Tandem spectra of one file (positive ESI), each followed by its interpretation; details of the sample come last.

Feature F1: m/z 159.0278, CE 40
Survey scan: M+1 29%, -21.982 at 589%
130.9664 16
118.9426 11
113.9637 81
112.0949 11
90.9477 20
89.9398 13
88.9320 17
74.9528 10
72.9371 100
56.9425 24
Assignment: Reads as inorganic or metal-containing ion. RT = 2.3 min

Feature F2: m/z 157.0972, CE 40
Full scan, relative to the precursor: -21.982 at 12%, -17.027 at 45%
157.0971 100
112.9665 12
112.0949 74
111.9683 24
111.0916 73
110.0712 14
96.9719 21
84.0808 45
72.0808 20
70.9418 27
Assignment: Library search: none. Formula: undetermined. Precursor loses CH2O2 to 111.0916. Fragments with one fitting formula: 111.0916 C6H11N2+, 110.0712 C5H8N3+, 84.0808 C5H10N+, 72.0808 C4H10N+. Commonly read as 110.0712 (histidine immonium), 84.0808 (lysine or pipecolate immonium), though other structures fit. RT = 2.3 min

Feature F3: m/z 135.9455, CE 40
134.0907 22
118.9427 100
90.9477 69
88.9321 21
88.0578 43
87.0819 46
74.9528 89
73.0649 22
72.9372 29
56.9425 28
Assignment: Probably not a sample metabolite as such: iron adduct ion, FeCH4O4+. The spectrum may be mixed. RT = 2.3 min

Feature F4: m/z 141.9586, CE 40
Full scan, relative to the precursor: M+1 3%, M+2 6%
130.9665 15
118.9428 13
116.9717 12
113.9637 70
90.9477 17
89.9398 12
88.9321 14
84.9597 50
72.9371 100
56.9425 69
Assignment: Reads as inorganic or metal-containing ion. RT = 2.4 min

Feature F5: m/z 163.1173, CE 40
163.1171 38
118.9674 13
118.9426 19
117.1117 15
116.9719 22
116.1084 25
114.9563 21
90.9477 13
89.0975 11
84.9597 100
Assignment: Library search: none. Formula: undetermined. The spectrum may be mixed. RT = 2.3 min

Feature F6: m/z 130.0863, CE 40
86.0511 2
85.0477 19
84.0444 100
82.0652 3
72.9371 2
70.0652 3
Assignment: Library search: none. Formula: undetermined. Precursor loses C2H6O to 84.0444. Fragments with one fitting formula: 84.0444 C4H6NO+. Commonly read as 84.0444 (glutamate or glutamine fragment), though other structures fit. The spectrum may be mixed. RT = 2.3 min

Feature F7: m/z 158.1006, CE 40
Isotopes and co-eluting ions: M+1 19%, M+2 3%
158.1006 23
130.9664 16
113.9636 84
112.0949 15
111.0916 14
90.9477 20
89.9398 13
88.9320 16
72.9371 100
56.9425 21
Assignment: Tentative composition C7H13N2O2+. The selected precursor is its M+1 isotope peak. RT = 2.3 min

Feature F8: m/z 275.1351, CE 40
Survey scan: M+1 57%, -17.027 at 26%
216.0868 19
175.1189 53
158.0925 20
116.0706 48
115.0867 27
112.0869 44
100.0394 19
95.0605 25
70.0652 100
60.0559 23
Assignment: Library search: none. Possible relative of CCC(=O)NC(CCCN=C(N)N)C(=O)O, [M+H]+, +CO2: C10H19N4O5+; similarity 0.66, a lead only. Formula: undetermined. Fragments with one fitting formula: 158.0925 C6H12N3O2+, 116.0706 C5H10NO2+, 115.0867 C5H11N2O+, 112.0869 C5H10N3+, 100.0394 C4H6NO2+, 95.0605 C5H7N2+, 70.0652 C4H8N+. Commonly read as 70.0652 (proline immonium), though other structures fit. RT = 2.4 min

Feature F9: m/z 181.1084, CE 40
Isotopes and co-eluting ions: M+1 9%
181.1082 100 C8H13N4O+ precursor
139.0977 35 C6H11N4+ (C2H2O lost)
123.0746 3
122.0712 51 C6H8N3+ (C2H5NO lost)
118.9427 4
113.9636 8
84.9597 8
81.0447 34 C4H5N2+
74.0785 3
72.9371 10
Assignment: Ion C8H13N4O+, likely [M+H]+ of C8H12N4O; structure open. The call may need more than this one scan. RT = 2.4 min.
Ranked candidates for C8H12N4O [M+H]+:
0.46 N-[(4-amino-2-methylpyrimidin-5-yl)methyl]acetamide, CC(=O)NCc1cnc(C)nc1N
0.54 not listed

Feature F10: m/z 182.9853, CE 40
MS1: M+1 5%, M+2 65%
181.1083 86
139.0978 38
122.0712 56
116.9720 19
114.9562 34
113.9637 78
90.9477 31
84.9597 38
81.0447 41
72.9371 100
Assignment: Reads as inorganic or metal-containing ion. RT = 2.4 min

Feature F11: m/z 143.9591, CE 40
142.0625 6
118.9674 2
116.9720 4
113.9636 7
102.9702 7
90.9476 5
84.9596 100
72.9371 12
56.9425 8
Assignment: Reads as inorganic or metal-containing ion. The spectrum may be mixed. RT = 2.4 min

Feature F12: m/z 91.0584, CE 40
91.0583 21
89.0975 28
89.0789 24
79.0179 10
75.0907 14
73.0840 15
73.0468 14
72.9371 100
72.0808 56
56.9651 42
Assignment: Tentative composition C3H8NO2+. The selected precursor is its M+1 isotope peak. The spectrum may be mixed. RT = 2.4 min

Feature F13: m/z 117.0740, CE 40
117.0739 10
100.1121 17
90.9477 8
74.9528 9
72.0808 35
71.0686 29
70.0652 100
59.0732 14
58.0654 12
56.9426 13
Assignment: Likely Proline, O=C(O)C1CCCN1 (C5H9NO2, [M+H]+). The selected precursor is its M+1 isotope peak. The spectrum may be mixed. RT = 2.3 min

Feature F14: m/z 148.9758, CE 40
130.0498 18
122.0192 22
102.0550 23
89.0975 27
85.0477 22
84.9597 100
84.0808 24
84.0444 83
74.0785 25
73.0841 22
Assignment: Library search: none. Formula: undetermined. Precursor loses CH2O2 + H2O to 84.9597. The spectrum may be mixed. RT = 2.3 min

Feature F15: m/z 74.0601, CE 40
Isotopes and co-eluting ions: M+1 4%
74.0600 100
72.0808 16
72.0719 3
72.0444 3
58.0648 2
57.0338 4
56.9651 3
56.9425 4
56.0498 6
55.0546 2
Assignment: Ion C3H8NO+, likely [M+H]+ of C3H7NO; structure open. RT = 2.4 min

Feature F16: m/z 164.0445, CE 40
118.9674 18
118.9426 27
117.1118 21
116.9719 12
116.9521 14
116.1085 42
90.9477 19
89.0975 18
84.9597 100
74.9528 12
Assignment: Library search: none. Formula: undetermined. The spectrum may be mixed. RT = 2.3 min

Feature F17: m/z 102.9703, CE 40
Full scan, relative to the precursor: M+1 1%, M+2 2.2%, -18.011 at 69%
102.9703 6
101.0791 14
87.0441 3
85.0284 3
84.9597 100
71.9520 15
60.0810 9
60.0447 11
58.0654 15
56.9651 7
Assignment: Reads as inorganic or metal-containing ion. RT = 2.3 min

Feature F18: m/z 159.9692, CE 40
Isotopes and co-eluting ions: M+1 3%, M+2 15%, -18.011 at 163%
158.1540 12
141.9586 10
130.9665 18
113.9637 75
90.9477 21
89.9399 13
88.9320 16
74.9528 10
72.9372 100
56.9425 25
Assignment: Reads as inorganic or metal-containing ion. RT = 2.4 min

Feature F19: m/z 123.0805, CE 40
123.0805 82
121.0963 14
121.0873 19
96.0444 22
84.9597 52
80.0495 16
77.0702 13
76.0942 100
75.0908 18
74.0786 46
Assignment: Tentative composition C8H11O+. The call may need more than this one scan. The spectrum may be mixed. RT = 2.4 min

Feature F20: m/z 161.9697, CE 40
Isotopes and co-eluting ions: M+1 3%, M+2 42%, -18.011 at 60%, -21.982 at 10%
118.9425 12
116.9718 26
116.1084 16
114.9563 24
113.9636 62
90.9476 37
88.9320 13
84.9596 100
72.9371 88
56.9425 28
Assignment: Reads as inorganic or metal-containing ion. RT = 2.3 min

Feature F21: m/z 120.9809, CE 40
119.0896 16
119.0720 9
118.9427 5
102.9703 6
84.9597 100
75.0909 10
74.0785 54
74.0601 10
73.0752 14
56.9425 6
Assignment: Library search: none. Formula: undetermined. Precursor loses 2 H2O to 84.9597. The spectrum may be mixed. RT = 2.3 min

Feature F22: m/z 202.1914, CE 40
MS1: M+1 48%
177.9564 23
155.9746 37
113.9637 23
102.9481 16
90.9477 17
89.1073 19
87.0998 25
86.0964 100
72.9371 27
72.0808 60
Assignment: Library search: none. Formula: undetermined. Fragments with one fitting formula: 89.1073 C4H13N2+, 86.0964 C5H12N+, 72.0808 C4H10N+. Commonly read as 86.0964 (leucine or isoleucine immonium), though other structures fit. RT = 2.3 min

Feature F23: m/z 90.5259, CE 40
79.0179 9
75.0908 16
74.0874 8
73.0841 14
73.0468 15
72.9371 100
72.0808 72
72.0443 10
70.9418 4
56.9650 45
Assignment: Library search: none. Formula: undetermined. The spectrum may be mixed. RT = 2.4 min

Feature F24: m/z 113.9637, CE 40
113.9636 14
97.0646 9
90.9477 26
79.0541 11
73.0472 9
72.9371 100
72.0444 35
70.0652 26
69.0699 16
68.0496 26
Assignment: Probably not a sample metabolite as such: iron adduct ion, FeC2H4NO+. The spectrum may be mixed. RT = 2.4 min

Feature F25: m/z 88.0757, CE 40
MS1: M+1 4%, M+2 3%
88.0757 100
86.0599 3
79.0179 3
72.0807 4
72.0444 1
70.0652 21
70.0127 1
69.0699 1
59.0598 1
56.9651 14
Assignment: Ion C4H10NO+, likely [M+H]+ of C4H9NO; structure open. RT = 2.4 min

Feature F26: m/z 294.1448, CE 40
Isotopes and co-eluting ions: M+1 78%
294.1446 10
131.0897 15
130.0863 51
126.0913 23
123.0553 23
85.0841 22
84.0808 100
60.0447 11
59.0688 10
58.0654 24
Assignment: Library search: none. Formula: undetermined. Fragments with one fitting formula: 130.0863 C6H12NO2+, 126.0913 C7H12NO+, 123.0553 C6H7N2O+, 84.0808 C5H10N+, 60.0447 C2H6NO+, 58.0654 C3H8N+. Commonly read as 84.0808 (lysine or pipecolate immonium), though other structures fit. RT = 2.3 min

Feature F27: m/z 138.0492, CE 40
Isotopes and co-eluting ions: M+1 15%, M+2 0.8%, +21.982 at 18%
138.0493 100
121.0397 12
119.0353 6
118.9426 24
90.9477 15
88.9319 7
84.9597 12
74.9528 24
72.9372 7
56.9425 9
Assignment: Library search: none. Formula: undetermined. RT = 2.3 min

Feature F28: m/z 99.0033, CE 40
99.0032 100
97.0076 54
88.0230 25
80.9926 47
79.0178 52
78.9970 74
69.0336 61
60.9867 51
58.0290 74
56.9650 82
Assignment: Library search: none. Formula: undetermined. Precursor loses H2O to 80.9926, HF to 78.9970. The spectrum may be mixed. RT = 2.4 min

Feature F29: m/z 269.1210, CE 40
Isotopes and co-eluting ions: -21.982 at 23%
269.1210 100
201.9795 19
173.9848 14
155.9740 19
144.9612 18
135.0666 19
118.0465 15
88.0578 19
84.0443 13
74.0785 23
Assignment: Possibly a dimer of the ion at 135.0666. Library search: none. Formula: undetermined. Fragments with one fitting formula: 84.0443 C4H6NO+. Commonly read as 84.0443 (glutamate or glutamine fragment), though other structures fit. RT = 2.3 min

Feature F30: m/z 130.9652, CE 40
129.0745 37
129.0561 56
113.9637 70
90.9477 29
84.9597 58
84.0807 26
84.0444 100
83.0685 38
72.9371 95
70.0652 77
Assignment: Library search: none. Formula: undetermined. Precursor loses CH2O2 to 84.9597. The spectrum may be mixed. RT = 2.4 min

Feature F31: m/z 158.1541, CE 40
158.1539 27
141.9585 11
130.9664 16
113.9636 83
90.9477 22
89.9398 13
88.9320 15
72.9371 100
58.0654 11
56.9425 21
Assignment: Tentative composition C9H20NO+. The call may need more than this one scan. Some main peaks are unassigned, so the spectrum may be mixed. The spectrum may be mixed. RT = 2.4 min

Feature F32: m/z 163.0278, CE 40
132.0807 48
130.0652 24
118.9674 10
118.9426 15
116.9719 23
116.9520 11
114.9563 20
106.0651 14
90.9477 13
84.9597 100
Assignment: Reads as inorganic or metal-containing ion. The spectrum may be mixed. RT = 2.4 min

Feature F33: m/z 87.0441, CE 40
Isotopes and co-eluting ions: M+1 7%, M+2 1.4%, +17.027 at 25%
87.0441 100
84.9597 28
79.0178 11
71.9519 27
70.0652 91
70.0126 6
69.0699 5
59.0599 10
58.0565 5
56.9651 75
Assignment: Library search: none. Formula: undetermined. RT = 2.3 min

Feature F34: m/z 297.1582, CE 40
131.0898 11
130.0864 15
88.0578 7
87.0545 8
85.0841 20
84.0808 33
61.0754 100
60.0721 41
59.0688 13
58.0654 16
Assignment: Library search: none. Formula: undetermined. Fragments with one fitting formula: 130.0864 C6H12NO2+, 84.0808 C5H10N+, 58.0654 C3H8N+. Commonly read as 84.0808 (lysine or pipecolate immonium), though other structures fit. RT = 2.3 min

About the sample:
Species: Caenorhabditis elegans
Method: positive mode
Treatment: heat shock
Extract: Unfractionated
Dataset: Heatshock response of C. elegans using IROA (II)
